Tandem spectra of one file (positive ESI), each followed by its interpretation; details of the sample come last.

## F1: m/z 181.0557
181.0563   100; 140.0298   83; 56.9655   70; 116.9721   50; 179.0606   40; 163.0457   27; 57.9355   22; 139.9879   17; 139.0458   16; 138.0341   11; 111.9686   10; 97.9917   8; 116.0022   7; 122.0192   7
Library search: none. Formula: undetermined. Mass differences fit H2O to 163.0457, C2H2O to 139.0458. Retention 597 s.

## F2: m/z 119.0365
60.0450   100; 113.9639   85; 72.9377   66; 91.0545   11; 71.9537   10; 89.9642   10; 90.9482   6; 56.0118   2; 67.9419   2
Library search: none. Formula: undetermined. Retention 632 s.

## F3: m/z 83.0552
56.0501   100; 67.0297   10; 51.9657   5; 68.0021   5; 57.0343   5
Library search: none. Formula: undetermined. Retention 470 s.

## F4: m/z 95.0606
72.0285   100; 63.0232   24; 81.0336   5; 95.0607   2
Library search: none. Formula: undetermined. Low-mass fragments fit 63.0232 C5H3+. Retention 515 s.

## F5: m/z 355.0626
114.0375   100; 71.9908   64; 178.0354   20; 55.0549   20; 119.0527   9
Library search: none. Tentative formulas, best first: C11H19N2O7S2+, score 0.29. Low-mass fragments fit 55.0549 C4H7+. Retention 468 s.

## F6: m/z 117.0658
75.0559   100 C2H7N2O+ loss of C2H2O; 72.0450   23 C3H6NO+ loss of CH3NO; 115.0545   12; 71.0691   11; 58.0294   9 C2H4NO+ loss of C2H5NO; 100.1125   7; 99.9353   6; 108.8512   5; 67.8905   5; 57.0888   5
Best ion formula, uncertain: C4H9N2O2+. This ion alone may not settle the call. (p = 0.88). Retention 471 s.

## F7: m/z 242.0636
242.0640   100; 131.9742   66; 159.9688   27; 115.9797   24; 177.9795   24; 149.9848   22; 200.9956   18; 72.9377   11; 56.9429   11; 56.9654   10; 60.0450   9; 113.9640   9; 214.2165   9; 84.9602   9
Ion formula C9H17NNaOS2+; adduct and structure open. This ion alone may not settle the call. Some main peaks are unassigned, so the spectrum may be mixed. Retention 615 s.

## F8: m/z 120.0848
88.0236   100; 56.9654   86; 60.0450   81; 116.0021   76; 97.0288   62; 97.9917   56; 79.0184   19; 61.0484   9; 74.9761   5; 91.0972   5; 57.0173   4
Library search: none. Formula: undetermined. Retention 695 s.

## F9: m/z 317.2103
67.0549   100 C5H7+; 109.1014   95 C8H13+; 151.0753   91 C9H11O2+; 137.0961   84 C9H13O+; 119.0857   74 C9H11+; 107.0858   67 C8H11+; 91.0547   65 C7H7+; 95.0496   58 C6H7O+; 105.0702   53 C8H9+; 81.0704   51 C6H9+; 207.1377   50 C13H19O2+; 189.1273   46 C13H17O+; 123.0806   42 C8H11O+; 56.9655   41
C20H29O3+; most likely C20H28O3 as [M+H]+. No structure assigned. (p = 0.76). Retention 715 s.
Possible structures for C20H28O3 [M+H]+ (probability): hydroxyretinoate, CC(C=CC1=C(C)C(O)CCC1(C)C)=CC=CC(C)=CC(=O)O 11%; CC(C=CC1=C(C)C(=O)C(O)CC1(C)C)=CC=CC(C)=CCO 7%; CC(C=CC=C(C)C=CC(=O)C1(C)CC(O)CC1(C)C)=CC=O 5%; CC(C=CC=C(C)C=CC12OC1(C)CC(O)CC2(C)C)=CC=O (in silico) 3%; something else 74%

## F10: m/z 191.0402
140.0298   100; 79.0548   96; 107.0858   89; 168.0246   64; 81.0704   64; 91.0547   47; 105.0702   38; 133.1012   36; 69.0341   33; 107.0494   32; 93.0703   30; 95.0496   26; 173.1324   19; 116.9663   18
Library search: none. Formula: undetermined. Retention 524 s.

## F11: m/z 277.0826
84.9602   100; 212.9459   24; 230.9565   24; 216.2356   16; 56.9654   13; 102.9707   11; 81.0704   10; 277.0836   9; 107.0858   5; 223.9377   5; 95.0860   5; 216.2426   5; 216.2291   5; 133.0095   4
Ion formula C13H18KO4+; adduct and structure open. This ion alone may not settle the call. Some main peaks are unassigned, so the spectrum may be mixed. Retention 495 s.

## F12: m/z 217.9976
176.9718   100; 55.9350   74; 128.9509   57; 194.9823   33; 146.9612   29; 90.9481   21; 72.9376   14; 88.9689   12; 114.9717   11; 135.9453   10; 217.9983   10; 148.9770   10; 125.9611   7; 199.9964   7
Likely inorganic or metal-containing ion. (p = 0.80). Retention 489 s.

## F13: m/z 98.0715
56.0501   100 C3H6N+ loss of CH2N2; 98.0716   59 C4H8N3+ (precursor); 57.0454   14 C2H5N2+ loss of C2H3N; 56.9654   14; 70.0656   10; 81.0703   4; 55.0548   3; 53.0392   2
C4H8N3+; most likely C4H7N3 as [M+H]+. No structure assigned. (p = 0.89). Retention 657 s.

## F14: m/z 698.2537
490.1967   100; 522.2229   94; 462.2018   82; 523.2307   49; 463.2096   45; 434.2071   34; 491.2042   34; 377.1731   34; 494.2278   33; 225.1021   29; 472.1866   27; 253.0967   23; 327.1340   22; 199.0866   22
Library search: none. Tentative formulas, best first: C34H40N3O13+, score 0.10. Mass differences fit C6H8O6 to 522.2229. Retention 576 s.

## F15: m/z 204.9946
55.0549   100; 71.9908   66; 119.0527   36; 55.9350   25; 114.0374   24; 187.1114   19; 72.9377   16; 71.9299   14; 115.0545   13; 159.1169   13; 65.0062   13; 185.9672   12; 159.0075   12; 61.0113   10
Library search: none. Formula: undetermined. Retention 469 s.

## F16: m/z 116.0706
70.0657   100 C4H8N+ loss of CH2O2; 116.0709   22 C5H10NO2+ (precursor); 74.0606   12 C3H8NO+ loss of C2H2O; 93.0371   11; 75.0266   9; 71.0499   8 C4H7O+ loss of CH3NO; 74.0243   7 C2H4NO2+ loss of C3H6; 72.0284   7; 74.9381   6; 88.0764   5 C4H10NO+ loss of CO; 56.0502   5 C3H6N+ loss of C2H4O2; 60.0450   5 C2H6NO+ loss of C3H4O; 108.8890   4; 94.9533   4
Tentatively Proline, O=C(O)C1CCCN1 or a related isomer (C5H9NO2, [M+H]+). (p = 0.69). Retention 586 s.
Possible structures for C5H9NO2 [M+H]+ (probability): Proline, O=C(O)C1CCCN1 35%; something else 65%

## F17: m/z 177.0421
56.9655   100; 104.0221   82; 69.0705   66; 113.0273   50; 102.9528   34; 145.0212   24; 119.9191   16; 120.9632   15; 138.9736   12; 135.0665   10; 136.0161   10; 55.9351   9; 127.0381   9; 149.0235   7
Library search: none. Formula: undetermined. Mass differences fit CH2O2 + H2O to 113.0273. Low-mass fragments fit 69.0705 C5H9+. Retention 519 s.

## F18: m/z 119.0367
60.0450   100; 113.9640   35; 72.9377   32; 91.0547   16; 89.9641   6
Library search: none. Formula: undetermined. Retention 586 s.

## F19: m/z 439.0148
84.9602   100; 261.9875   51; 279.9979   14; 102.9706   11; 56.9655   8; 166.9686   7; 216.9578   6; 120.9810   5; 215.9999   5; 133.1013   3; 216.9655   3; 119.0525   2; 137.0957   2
Likely inorganic or metal-containing ion. (p = 0.80). Retention 470 s.

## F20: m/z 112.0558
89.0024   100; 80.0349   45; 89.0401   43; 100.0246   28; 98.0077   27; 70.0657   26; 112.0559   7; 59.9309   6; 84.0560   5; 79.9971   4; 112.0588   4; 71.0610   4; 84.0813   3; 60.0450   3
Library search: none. Formula: undetermined. Retention 684 s.

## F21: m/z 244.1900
84.9602   100; 226.1799   88 C13H24NO2+ loss of H2O; 162.0073   47; 180.1745   27 C12H22N+ loss of CH2O2 + H2O; 55.0548   21 C4H7+; 143.9967   17; 69.0705   17 C5H9+; 102.9705   17; 83.0860   17 C6H11+; 95.0858   15 C7H11+; 81.0704   14 C6H9+; 219.9137   13; 121.1012   13 C9H13+; 163.1478   13 C12H19+ loss of CH7NO3
C13H26NO3+; most likely C13H25NO3 as [M+H]+. No structure assigned. (p = 0.82). Retention 587 s.
Possible structures for C13H25NO3 [M+H]+ (probability): N-Undecanoylglycine, CCCCCCCCCCC(=O)NCC(=O)O 20%; something else 80%

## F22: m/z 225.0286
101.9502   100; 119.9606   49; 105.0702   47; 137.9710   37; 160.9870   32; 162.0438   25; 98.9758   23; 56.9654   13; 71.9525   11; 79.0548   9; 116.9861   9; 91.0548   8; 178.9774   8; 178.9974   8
Likely inorganic or metal-containing ion. This scan alone may not settle the call. (p = 0.78). Retention 460 s.

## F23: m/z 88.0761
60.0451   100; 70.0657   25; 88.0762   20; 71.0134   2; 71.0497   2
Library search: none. Formula: undetermined. Mass differences fit H2O to 70.0657, C2H4 to 60.0451. Low-mass fragments fit 70.0657 C4H8N+, 60.0451 C2H6NO+. Retention 474 s.

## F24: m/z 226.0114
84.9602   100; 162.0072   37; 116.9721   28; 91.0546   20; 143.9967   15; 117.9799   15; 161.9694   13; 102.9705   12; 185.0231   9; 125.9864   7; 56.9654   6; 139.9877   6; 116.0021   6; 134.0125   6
Likely inorganic or metal-containing ion. (p = 0.80). Retention 707 s.

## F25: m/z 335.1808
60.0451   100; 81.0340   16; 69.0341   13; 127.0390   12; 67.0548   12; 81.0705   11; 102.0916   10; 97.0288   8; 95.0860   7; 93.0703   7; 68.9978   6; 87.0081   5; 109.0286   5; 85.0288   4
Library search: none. Tentative formulas, best first: C14H27N2O7+, score 0.59. Assuming C14H27N2O7+: peaks explained: 127.0390 C6H7O3+, 109.0286 C6H5O2+, 102.0916 C5H12NO+, 97.0288 C5H5O2+, 95.0860 C7H11+, 93.0703 C7H9+, 87.0081 C3H3O3+, 85.0288 C4H5O2+, 81.0705 C6H9+, 81.0340 C5H5O+, 69.0341 C4H5O+, 68.9978 C3HO2+, 67.0548 C5H7+, 60.0451 C2H6NO+. Retention 663 s.

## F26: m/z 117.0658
75.0558   100 C2H7N2O+ loss of C2H2O; 72.0450   28 C3H6NO+ loss of CH3NO; 115.0543   15; 91.0546   10; 100.1123   9; 94.0366   7; 72.0810   6; 81.0451   6 C4H5N2+ loss of 2 H2O; 105.9134   6; 83.9382   6; 73.1009   5; 68.9440   5; 53.9686   5
C4H9N2O2+; most likely C4H8N2O2 as [M+H]+. No structure assigned. This scan alone may not settle the call. (p = 0.76). Retention 531 s.
Possible structures for C4H8N2O2 [M+H]+ (probability): N-Acetylglycinamide, CC(=O)NCC(N)=O 20%; CC(=O)NNC(C)=O 16%; something else 64%

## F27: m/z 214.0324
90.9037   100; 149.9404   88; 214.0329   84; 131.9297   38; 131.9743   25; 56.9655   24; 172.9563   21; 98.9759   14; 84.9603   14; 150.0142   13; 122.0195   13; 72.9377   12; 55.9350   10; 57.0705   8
Ion formula C7H13NNaOS2+; adduct and structure open. This ion alone may not settle the call. Some main peaks are unassigned, so the spectrum may be mixed. Retention 518 s.

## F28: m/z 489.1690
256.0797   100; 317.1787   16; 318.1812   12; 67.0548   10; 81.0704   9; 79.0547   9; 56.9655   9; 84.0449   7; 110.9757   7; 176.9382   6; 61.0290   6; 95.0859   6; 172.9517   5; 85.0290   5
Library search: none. Formula: undetermined. Low-mass fragments fit 95.0859 C7H11+, 85.0290 C4H5O2+, 84.0449 C4H6NO+, 81.0704 C6H9+, 79.0547 C6H7+, 67.0548 C5H7+, 61.0290 C2H5O2+. Retention 664 s.

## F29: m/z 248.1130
184.1154   100 C10H18NS+ loss of CH4OS; 69.0705   88 C5H9+; 55.0549   78 C4H7+; 248.1134   56 C11H22NOS2+ (precursor); 114.0375   39 C5H8NS+; 83.0860   35 C6H11+; 65.0061   27 CH5OS+; 108.0811   20 C7H10N+; 122.0966   19 C8H12N+; 81.0704   15 C6H9+; 128.0529   14 C6H10NS+; 225.0424   12; 67.0548   12 C5H7+; 102.0374   11 C4H8NS+
Tentatively 1-isothiocyanato-9-(methylsulfinyl)nonane, C[S+]([O-])CCCCCCCCCN=C=S or a related isomer (C11H21NOS2, [M+H]+). Class: Sulfoxides. (p = 0.52). Retention 711 s.
Possible structures for C11H21NOS2 [M+H]+ (probability): 1-isothiocyanato-9-(methylsulfinyl)nonane, C[S+]([O-])CCCCCCCCCN=C=S 42%; something else 58%

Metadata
Organism: Arabidopsis thaliana
Mass spectrometer: Q Exactive
Study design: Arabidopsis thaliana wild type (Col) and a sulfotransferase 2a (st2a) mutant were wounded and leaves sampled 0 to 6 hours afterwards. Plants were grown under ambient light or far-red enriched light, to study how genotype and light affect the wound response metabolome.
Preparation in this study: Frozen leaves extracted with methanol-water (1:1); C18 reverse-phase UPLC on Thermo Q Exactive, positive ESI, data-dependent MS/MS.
Genotype: wild type (Col)
Method: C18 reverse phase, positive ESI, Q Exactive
Material: leaves
Extract: methanol-water (1:1)
Setting: far-red enriched light
Treatment: wounding
Time: 0 h after wounding
Data set: Athaliana WT mutant 0-6h positive mode
Accession: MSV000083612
